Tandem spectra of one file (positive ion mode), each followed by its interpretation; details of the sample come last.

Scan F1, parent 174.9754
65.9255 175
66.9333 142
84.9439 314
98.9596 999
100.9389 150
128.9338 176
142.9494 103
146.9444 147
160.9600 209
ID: Reads as inorganic or metal-containing ion. Estimated probability 0.80. tR 12.6 min. Energy setting: 60.

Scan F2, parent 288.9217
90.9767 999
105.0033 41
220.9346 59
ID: Reads as inorganic or metal-containing ion. Estimated probability 0.80. tR 12.6 min. Energy setting: 60.

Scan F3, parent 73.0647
55.0545 138 C4H7+ (loss of H2O)
57.0336 9 C3H5O+ (loss of CH4)
58.0415 16
73.0649 999 C4H9O+ precursor
ID: Ion C4H9O+, likely [M+H]+ of C4H8O; structure open. Class: Organooxygen compounds. Estimated probability 0.73. tR 12.6 min. Energy setting: 60.
Structure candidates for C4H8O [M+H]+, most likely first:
  Butanone, CCC(C)=O 41%
  2-methylpropanal, CC(C)C=O 27%
  Tetrahydrofuran, C1CCOC1 7%
  but-3-en-2-ol, C=CC(C)O 3%
  not listed 22%

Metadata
Instrument: Thermo Q Exactive Orbitrap
Run details: run type: standard; material: cytokinin standard mix; method: positive mode, data-dependent top5 MS2; chromatography: Reversed phase; ACQUITY UPLC BEH C18 (100 x 2.1mm,1.7um)
Study: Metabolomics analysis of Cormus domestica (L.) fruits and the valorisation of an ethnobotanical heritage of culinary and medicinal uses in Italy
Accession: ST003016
